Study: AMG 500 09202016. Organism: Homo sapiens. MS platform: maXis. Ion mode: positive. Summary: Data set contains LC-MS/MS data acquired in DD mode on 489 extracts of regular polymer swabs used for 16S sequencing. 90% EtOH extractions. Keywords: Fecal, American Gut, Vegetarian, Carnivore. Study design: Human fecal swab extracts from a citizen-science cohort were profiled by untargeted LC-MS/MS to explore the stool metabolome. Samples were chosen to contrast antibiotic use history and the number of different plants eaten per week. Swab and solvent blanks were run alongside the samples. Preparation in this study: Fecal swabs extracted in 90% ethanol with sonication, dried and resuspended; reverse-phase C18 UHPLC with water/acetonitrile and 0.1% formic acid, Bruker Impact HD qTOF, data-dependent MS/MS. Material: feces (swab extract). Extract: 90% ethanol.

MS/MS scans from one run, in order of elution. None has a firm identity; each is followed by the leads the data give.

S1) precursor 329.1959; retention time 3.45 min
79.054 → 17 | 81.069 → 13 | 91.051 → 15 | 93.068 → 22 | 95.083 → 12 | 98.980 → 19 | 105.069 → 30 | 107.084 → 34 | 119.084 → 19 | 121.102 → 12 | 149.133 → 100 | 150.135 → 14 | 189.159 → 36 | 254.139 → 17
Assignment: Ion formula C17H29O6+; adduct and structure open. A better scan would help confirm this.

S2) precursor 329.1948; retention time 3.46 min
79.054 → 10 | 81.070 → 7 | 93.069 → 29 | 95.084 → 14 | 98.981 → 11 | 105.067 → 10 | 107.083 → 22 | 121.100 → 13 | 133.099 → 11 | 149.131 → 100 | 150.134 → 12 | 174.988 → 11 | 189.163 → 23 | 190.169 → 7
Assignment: Likely formula C17H28O6 ([M+H]+, ion C17H29O6+). A better scan would help confirm this.
Fragment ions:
- 79.054: C6H7+
- 81.070: C6H9+
- 93.069: C7H9+
- 95.084: C7H11+
- 121.100: C9H13+
- 133.099: C10H13+ loss of C7H16O6
- 149.131: C11H17+ loss of C6H12O6

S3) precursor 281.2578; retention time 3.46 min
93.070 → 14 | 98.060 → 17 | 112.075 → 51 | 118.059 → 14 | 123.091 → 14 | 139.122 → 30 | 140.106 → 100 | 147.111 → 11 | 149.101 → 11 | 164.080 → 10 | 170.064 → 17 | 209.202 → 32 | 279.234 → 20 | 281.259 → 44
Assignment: Likely formula C17H32N2O ([M+H]+, ion C17H33N2O+). A better scan would help confirm this.
Fragment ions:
- 93.070: C7H9+ loss of C10H24N2O
- 98.060: C5H8NO+ loss of C12H25N
- 112.075: C6H10NO+ loss of C11H23N
- 123.091: C7H11N2+ loss of C10H22O
- 139.122: C8H15N2+ loss of C9H18O
- 140.106: C8H14NO+ loss of C9H19N
- 281.259: C17H33N2O+ (precursor)

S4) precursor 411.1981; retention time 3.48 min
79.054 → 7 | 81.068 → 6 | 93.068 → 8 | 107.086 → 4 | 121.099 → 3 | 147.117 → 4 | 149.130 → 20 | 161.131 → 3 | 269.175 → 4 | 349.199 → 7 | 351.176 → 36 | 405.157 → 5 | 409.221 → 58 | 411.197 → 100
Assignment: Ion formula C19H32NaO8+; adduct and structure open. A better scan would help confirm this.

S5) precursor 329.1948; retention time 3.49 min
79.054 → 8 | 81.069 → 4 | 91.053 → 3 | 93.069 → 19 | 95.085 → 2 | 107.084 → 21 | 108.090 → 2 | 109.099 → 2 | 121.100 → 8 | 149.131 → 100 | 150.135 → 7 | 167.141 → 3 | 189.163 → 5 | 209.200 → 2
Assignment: Likely formula C17H28O6 ([M+H]+, ion C17H29O6+). Likely class: Carboxylic acids and derivatives.
Fragment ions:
- 79.054: C6H7+
- 93.069: C7H9+
- 107.084: C8H11+
- 121.100: C9H13+
- 149.131: C11H17+ loss of C6H12O6
- 189.163: C14H21+ loss of C3H8O6

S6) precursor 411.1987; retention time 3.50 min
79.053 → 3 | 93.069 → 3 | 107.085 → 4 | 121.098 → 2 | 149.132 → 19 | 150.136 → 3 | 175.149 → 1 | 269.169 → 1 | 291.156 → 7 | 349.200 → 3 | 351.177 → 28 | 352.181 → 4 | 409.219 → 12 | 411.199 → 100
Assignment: Small ions: 149.132 C11H17+, 107.085 C8H11+, 93.069 C7H9+.

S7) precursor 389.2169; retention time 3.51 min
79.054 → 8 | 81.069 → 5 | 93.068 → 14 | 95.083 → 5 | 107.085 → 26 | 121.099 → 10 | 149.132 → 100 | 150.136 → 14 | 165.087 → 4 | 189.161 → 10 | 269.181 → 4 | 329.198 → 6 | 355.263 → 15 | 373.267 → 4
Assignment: Small ions: 149.132 C11H17+, 107.085 C8H11+, 79.054 C6H7+. Formula candidates: C19H33O8+ 0.22.

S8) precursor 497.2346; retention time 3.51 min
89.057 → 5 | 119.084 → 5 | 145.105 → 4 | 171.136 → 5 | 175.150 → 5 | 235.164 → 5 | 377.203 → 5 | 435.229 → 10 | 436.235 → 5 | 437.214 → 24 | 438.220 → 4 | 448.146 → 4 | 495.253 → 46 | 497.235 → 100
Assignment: Small ions: 119.084 C9H11+.

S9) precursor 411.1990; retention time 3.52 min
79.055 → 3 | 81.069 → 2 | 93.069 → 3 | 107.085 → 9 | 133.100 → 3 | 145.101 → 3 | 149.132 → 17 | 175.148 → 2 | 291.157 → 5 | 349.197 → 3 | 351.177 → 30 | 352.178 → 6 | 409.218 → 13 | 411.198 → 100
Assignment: Small ions: 133.100 C10H13+, 107.085 C8H11+, 93.069 C7H9+.

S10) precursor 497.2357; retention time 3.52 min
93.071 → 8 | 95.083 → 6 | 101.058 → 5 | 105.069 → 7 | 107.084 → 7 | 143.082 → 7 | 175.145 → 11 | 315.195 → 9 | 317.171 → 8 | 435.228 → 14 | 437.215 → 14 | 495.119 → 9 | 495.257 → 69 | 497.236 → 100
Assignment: Ion formula probably C25H37O10+. A better scan would help confirm this.

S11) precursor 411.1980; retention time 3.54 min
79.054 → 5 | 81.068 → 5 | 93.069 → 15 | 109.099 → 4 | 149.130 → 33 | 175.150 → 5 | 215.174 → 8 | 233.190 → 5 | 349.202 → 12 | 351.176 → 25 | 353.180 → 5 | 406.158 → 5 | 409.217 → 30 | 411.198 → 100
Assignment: Ion formula probably C19H32NaO8+.

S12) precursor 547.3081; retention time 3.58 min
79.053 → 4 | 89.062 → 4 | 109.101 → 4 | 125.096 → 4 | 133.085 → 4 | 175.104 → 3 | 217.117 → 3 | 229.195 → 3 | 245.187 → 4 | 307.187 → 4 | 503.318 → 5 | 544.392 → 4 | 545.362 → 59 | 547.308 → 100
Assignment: Small ions: 133.085 C6H13O3+, 125.096 C8H13O+, 79.053 C6H7+.

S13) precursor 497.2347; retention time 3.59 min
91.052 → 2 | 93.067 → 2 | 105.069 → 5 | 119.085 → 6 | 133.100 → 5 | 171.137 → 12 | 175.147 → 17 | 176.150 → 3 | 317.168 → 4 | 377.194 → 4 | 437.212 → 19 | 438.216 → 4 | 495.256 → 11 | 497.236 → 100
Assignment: Losses from the precursor: C2H4O2 to 437.212. Small ions: 171.137 C10H19O2+, 133.100 C10H13+, 119.085 C9H11+, 105.069 C8H9+.

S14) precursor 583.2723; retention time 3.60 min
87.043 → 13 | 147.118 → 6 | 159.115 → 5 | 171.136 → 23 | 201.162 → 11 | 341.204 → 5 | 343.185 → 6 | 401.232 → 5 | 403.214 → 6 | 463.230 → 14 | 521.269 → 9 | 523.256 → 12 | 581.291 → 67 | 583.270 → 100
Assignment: Ion formula probably C27H44NaO12+. A better scan would help confirm this.

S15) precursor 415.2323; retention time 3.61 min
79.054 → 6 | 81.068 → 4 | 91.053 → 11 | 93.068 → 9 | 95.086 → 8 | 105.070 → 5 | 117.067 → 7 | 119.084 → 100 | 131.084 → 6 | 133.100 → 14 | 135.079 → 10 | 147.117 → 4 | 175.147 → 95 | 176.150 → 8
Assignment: Likely formula C21H34O8 ([M+H]+, ion C21H35O8+).
Structure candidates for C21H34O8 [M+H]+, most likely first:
- CC(=O)OC(C)C=CC1=C(C)CC(OC2OC(CO)C(O)C(O)C2O)CC1(C)C (in silico) 11%
- something else 89%
Fragment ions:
- 79.054: C6H7+
- 91.053: C7H7+
- 93.068: C7H9+
- 119.084: C9H11+
- 131.084: C10H11+
- 133.100: C10H13+
- 135.079: C9H11O+
- 175.147: C13H19+
